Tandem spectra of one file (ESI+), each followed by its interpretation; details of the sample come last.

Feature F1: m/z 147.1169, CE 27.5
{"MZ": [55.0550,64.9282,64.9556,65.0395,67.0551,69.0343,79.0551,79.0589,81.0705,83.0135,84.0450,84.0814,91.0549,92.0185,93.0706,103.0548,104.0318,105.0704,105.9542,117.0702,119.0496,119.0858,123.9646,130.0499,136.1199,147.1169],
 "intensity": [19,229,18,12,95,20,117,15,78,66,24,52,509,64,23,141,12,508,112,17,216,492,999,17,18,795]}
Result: Losses from the precursor: C2H4 to 119.0858, C3H6 to 105.0704, C4H8 to 91.0549, C5H8 to 79.0551. Tentative composition C11H15+.

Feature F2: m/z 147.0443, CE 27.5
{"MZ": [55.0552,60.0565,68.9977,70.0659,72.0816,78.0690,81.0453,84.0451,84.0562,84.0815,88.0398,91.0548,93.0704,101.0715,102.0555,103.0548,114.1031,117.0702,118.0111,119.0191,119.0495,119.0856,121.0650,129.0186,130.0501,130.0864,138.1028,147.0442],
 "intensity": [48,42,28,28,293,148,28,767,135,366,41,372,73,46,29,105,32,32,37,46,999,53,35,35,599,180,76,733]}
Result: Losses from the precursor: CO to 119.0495, CO2 to 103.0548. Low-mass fragments fit 103.0548 C8H7+, 91.0548 C7H7+, 84.0815 C5H10N+, 84.0562 C3H6N3+, 84.0451 C4H6NO+.

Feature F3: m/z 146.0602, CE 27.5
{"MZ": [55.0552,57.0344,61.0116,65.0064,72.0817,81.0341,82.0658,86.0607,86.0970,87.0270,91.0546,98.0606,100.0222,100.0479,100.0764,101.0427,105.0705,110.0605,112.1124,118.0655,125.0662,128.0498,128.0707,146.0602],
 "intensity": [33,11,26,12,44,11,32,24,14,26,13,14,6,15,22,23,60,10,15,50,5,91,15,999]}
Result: Losses from the precursor: H2O to 128.0498, CO to 118.0655. Composition C9H8NO+; not identified further.

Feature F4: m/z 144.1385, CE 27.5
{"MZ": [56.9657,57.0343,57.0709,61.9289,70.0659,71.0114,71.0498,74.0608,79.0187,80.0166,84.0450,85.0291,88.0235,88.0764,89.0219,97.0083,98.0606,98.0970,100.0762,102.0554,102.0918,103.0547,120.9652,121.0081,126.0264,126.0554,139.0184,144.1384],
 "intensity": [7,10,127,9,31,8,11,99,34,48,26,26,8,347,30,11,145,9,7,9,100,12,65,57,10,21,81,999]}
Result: Losses from the precursor: C3H6 to 102.0918, C4H8 to 88.0764. Low-mass fragments fit 102.0918 C5H12NO+, 88.0764 C4H10NO+.

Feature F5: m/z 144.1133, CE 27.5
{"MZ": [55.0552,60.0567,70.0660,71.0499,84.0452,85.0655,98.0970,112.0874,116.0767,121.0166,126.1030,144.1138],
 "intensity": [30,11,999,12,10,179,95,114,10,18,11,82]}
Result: Losses from the precursor: CH4O to 112.0874. Ion C6H14N3O+, likely [M+H]+ of C6H13N3O; structure open.
Possible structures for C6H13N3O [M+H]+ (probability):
2-methoxypyrrolidine-1-carboximidamide, COC1CCCN1C(=N)N: 0.39
other: 0.61

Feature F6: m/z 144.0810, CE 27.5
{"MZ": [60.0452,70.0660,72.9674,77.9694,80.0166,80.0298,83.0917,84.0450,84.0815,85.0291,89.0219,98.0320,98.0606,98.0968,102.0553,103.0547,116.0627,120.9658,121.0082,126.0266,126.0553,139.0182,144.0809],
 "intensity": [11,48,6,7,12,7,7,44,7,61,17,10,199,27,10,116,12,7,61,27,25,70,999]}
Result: Low-mass fragments fit 103.0547 C8H7+.

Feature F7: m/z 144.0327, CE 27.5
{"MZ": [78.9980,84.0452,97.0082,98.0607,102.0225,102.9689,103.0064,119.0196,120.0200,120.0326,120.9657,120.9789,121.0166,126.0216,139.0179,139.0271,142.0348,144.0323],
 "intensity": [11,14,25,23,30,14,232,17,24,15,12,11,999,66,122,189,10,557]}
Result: Reads as calcium adduct ion (CaC4H10NO2+).

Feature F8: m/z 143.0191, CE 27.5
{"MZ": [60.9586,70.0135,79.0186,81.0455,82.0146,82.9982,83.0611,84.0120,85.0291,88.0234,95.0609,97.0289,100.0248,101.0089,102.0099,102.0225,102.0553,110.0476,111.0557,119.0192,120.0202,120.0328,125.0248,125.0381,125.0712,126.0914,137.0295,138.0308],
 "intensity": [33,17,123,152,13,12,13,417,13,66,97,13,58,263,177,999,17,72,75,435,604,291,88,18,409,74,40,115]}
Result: Losses from the precursor: C2H2O to 101.0089.

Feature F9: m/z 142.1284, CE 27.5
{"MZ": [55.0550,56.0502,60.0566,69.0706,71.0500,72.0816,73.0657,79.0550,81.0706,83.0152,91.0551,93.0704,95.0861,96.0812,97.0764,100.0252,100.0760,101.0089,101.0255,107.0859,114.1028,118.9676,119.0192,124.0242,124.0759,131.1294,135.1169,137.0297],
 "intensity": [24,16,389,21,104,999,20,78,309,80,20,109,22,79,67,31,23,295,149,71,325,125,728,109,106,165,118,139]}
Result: No confident match or formula.

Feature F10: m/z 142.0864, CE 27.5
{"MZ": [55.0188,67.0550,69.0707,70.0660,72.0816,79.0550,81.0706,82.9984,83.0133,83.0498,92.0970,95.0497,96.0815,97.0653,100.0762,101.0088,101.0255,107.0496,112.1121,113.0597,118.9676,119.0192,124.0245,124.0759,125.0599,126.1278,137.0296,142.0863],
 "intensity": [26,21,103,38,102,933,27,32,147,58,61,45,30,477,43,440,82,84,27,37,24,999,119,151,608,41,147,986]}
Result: Losses from the precursor: NH3 to 125.0599, H2O to 124.0759, CH3NO to 97.0653, C3H9N to 83.0133. Composition C7H12NO2+; not identified further.

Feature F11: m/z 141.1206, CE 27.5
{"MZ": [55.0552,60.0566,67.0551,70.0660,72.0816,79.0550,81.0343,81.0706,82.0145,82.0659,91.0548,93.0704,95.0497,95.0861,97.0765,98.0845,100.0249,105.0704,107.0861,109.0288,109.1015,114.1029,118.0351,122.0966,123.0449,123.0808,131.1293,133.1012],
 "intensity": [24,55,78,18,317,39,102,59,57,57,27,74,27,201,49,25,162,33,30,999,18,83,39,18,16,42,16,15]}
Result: Not annotated.

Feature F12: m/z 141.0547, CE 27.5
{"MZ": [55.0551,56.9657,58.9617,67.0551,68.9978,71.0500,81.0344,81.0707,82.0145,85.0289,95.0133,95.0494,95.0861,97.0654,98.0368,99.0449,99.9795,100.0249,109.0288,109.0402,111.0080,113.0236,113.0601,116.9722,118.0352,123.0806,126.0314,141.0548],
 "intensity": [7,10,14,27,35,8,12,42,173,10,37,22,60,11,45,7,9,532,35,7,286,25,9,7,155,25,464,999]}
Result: Composition C7H9O3+; not identified further.

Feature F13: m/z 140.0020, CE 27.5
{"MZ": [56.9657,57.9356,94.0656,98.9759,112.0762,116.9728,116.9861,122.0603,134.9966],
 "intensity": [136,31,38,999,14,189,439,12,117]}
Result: Reads as inorganic or metal-containing ion.

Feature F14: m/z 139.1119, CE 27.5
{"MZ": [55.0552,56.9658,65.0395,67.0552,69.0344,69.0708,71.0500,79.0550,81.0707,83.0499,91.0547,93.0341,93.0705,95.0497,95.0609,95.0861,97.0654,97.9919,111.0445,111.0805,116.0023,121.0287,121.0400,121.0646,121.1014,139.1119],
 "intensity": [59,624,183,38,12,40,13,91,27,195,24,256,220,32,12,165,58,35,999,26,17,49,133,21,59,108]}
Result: Losses from the precursor: C2H6O to 93.0705, C4H8 to 83.0499. Ion C9H15O+, likely [M+H]+ of C9H14O; structure open. Some main peaks are unassigned, so the spectrum may be mixed.

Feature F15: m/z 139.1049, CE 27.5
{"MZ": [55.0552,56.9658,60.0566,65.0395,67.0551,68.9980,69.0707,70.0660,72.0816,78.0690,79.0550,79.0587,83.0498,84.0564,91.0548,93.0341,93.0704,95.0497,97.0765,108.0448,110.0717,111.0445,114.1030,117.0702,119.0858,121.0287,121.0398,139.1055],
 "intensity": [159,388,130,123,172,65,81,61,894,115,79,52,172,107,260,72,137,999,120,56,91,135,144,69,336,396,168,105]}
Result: Not annotated.

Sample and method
Source given for the study: Selaginella moellendorffii
MS platform: Q Exactive
Data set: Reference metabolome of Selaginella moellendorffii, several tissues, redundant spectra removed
